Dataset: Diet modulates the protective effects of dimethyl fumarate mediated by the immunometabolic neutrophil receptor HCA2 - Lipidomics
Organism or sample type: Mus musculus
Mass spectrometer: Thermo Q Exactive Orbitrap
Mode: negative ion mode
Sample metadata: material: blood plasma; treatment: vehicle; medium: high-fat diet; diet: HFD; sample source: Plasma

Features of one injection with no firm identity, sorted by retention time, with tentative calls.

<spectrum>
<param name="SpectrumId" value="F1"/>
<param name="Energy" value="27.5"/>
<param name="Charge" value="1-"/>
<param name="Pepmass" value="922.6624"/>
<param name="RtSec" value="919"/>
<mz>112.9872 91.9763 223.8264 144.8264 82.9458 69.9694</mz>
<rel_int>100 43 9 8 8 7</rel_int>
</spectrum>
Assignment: Likely the lipid HexCer 42:2;O2 (C48H91NO8, [M+CF3COO]-). This ion alone may not settle the call. Estimated probability 0.87.
Peaks:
112.9872 C2F3O2-

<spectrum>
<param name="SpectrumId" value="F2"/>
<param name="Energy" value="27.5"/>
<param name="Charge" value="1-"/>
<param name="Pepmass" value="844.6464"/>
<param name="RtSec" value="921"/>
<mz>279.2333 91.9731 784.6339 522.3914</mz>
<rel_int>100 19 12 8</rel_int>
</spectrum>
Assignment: Likely the lipid PC O-38:2 (C46H90NO7P, [M+HCOO]-). Estimated probability 0.71.
Peaks:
279.2333 C18H31O2-
522.3914 C27H57NO6P-

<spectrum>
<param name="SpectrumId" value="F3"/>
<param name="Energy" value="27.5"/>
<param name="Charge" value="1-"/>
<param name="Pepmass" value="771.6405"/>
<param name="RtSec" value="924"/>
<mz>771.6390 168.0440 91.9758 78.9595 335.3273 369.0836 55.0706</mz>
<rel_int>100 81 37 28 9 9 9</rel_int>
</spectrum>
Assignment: Likely formula C44H89N2O6P ([M-H]-, ion C44H88N2O6P-). Estimated probability 0.82.
Peaks:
78.9595 O3P-
168.0440 C4H11NO4P-
771.6390 C44H88N2O6P- (precursor)

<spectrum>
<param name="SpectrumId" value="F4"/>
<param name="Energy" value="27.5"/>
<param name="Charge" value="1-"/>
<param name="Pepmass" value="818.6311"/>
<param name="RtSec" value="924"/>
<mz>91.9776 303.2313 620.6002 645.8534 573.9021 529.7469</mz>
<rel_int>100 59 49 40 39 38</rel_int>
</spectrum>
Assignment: Composition C46H89ClNO8-; not identified further. This ion alone may not settle the call. Much of the strong signal is not assigned to this ion.

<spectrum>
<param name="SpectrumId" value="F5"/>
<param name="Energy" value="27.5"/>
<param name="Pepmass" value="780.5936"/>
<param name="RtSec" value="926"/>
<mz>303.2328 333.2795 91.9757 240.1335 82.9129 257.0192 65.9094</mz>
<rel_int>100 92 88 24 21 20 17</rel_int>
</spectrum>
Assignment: Likely formula C45H84NO7P ([M-H]-, ion C45H83NO7P-). A better scan would help confirm this. Estimated probability 0.90.
Peaks:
303.2328 C20H31O2-
333.2795 C22H37O2-

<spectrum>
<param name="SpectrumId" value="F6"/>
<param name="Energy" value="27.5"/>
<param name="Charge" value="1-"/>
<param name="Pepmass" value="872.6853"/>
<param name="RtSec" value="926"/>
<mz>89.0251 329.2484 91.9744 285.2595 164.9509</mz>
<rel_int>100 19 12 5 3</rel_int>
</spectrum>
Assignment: Ion formula probably C49H94NO11-. This ion alone may not settle the call. Estimated probability 0.65.
Peaks:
89.0251 C3H5O3-
285.2595 C21H33-
329.2484 C22H33O2-

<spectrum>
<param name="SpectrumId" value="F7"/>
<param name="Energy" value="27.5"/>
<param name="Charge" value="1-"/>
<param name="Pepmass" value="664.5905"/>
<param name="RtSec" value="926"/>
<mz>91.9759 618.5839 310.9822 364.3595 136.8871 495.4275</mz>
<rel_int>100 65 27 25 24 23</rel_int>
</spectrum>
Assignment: Ion formula probably C41H78NO5-. Estimated probability 0.72.
Peaks:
364.3595 C24H46NO-
618.5839 C40H76NO3- (loss of CH2O2)

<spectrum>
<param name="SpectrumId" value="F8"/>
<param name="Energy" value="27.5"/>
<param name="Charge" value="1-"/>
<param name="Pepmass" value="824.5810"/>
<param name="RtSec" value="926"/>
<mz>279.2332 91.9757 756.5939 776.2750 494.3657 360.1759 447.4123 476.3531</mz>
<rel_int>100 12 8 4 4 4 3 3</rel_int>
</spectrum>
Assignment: Likely the lipid PE O-38:2 (C43H84NO7P, [M-H+HCOONa]-). This ion alone may not settle the call. Estimated probability 0.75.

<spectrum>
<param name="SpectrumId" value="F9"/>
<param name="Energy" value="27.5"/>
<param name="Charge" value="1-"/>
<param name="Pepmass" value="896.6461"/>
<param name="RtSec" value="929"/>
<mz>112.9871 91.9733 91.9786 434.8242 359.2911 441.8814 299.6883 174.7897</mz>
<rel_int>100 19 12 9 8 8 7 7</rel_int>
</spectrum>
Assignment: Likely the lipid HexCer 40:1;O2 (C46H89NO8, [M+CF3COO]-). This ion alone may not settle the call. Estimated probability 0.89.
Peaks:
112.9871 C2F3O2-

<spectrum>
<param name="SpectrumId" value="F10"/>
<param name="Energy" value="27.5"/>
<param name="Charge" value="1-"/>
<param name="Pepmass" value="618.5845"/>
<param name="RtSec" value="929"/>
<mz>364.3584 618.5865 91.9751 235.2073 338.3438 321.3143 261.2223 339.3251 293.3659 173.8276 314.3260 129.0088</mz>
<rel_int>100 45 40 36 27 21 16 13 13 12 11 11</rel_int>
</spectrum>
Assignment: A weak lead: Cer 40:2;O2, C40H77NO3, [M-H]-. This ion alone may not settle the call. Estimated probability 0.63.
Peaks:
235.2073 C16H27O-
261.2223 C18H29O-
338.3438 C22H44NO-
364.3584 C24H46NO-
618.5865 C40H76NO3- (precursor)

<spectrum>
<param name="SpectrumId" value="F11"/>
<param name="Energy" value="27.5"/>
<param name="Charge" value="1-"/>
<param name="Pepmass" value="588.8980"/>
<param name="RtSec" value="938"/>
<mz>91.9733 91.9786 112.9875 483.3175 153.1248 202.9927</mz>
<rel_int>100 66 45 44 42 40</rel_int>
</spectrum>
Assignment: Likely inorganic or metal-containing ion. A better scan would help confirm this. Estimated probability 0.78.

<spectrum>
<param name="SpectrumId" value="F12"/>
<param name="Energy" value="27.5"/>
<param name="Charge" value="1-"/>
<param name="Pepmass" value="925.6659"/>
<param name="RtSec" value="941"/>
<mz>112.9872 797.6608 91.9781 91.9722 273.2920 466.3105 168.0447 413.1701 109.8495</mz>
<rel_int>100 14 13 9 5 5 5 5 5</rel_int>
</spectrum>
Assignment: Ion formula probably C49H95N2NaO10P-. This ion alone may not settle the call. Estimated probability 0.84.
Peaks:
112.9872 C4HO4-
273.2920 C16H37N2O-

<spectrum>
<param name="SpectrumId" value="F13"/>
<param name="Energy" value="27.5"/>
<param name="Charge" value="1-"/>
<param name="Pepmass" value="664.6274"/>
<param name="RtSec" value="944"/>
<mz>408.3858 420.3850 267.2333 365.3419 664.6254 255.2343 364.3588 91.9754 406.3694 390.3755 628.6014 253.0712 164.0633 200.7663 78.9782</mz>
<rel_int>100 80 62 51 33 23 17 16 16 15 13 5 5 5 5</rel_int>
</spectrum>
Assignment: A weak lead: Cer 42:1;O3, C42H83NO4, [M-H]-. Estimated probability 0.59.
Peaks:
255.2343 C16H31O2-
267.2333 C17H31O2-
364.3588 C24H46NO-
365.3419 C24H45O2-
390.3755 C26H48NO-
406.3694 C26H48NO2-
408.3858 C26H50NO2-
420.3850 C27H50NO2-
628.6014 C42H78NO2- (loss of 2 H2O)
664.6254 C42H82NO4- (precursor)

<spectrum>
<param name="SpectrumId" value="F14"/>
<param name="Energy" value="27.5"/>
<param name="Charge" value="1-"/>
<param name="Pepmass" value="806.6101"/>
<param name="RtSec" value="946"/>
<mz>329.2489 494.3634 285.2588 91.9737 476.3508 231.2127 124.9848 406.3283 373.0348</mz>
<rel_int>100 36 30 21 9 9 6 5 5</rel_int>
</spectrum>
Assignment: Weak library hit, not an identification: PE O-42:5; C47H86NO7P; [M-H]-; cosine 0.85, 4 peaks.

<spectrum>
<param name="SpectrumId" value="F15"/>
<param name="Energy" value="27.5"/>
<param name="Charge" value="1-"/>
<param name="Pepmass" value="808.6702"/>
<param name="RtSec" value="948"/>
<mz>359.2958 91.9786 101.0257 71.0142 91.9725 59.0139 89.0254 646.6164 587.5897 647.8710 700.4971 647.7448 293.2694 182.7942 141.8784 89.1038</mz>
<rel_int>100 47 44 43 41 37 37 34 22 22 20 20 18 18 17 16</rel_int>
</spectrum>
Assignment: Losses from the precursor: C6H10O5 to 646.6164. Fragments with one fitting formula: 89.0254 C3H5O3-, 71.0142 C3H3O2-, 59.0139 C2H3O2-. Often a marker: 89.0254 (lactate); isomers are possible.

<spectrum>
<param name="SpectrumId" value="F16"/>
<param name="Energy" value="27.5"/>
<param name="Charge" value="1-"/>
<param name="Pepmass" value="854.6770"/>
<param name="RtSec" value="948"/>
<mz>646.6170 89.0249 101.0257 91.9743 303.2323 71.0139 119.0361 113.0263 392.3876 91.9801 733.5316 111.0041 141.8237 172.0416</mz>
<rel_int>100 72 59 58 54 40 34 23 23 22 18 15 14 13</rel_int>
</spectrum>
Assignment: Fragments with one fitting formula: 89.0249 C3H5O3-, 71.0139 C3H3O2-. Often a marker: 89.0249 (lactate); isomers are possible.

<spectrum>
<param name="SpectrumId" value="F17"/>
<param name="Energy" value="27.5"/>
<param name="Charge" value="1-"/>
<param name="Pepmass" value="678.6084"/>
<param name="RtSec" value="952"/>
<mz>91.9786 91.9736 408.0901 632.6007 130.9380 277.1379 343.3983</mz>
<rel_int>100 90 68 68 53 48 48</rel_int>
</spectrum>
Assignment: Likely inorganic or metal-containing ion. Estimated probability 0.65.

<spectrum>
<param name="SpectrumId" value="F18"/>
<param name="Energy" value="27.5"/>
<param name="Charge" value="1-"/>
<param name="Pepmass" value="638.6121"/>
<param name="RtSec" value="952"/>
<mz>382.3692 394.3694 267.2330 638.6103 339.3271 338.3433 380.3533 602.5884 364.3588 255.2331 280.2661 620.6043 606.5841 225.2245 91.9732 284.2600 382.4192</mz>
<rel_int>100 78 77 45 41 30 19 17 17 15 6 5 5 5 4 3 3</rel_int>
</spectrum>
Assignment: Ion formula probably C40H80NO4-. This ion alone may not settle the call. Estimated probability 0.64.
Peaks:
225.2245 C15H29O-
255.2331 C16H31O2-
267.2330 C17H31O2-
280.2661 C18H34NO-
338.3433 C22H44NO-
339.3271 C22H43O2-
364.3588 C24H46NO-
380.3533 C24H46NO2-
382.3692 C24H48NO2-
394.3694 C25H48NO2-
602.5884 C40H76NO2- (loss of 2 H2O)
606.5841 C39H76NO3- (loss of CH4O)
620.6043 C40H78NO3- (loss of H2O)
638.6103 C40H80NO4- (precursor)

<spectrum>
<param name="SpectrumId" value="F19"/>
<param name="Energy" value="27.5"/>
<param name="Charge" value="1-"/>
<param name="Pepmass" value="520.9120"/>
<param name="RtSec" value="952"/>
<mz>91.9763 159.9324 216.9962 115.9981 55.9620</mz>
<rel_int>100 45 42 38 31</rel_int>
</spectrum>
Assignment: Likely inorganic or metal-containing ion. Estimated probability 0.65.

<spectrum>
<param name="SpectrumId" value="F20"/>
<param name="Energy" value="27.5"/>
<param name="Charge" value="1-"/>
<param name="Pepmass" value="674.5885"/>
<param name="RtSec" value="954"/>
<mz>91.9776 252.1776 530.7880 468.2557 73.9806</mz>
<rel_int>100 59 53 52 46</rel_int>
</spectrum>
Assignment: Likely inorganic or metal-containing ion. Estimated probability 0.65.

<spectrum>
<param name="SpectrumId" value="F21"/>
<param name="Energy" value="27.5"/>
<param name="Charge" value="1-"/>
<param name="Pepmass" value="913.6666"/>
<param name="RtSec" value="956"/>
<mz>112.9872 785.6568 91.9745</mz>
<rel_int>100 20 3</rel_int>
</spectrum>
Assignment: Ion formula probably C48H95N2NaO10P-. This ion alone may not settle the call. Estimated probability 0.74.
Peaks:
112.9872 C2H2NaO4-

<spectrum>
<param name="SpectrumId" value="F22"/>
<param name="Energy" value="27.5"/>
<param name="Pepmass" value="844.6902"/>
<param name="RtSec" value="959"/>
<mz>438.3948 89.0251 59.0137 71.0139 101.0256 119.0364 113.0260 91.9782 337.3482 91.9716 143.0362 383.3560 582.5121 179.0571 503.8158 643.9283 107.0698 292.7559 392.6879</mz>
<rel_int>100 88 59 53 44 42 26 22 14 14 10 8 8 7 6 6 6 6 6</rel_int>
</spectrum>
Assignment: Likely formula C48H95NO10 ([M-H]-, ion C48H94NO10-). Estimated probability 0.81.
Peaks:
59.0137 C2H3O2-
71.0139 C3H3O2-
89.0251 C3H5O3-
101.0256 C4H5O3-
113.0260 C5H5O3-
119.0364 C4H7O4-
143.0362 C6H7O4-
179.0571 C6H11O6-
337.3482 C23H45O-
383.3560 C24H47O3-
438.3948 C27H52NO3-
582.5121 C35H68NO5-
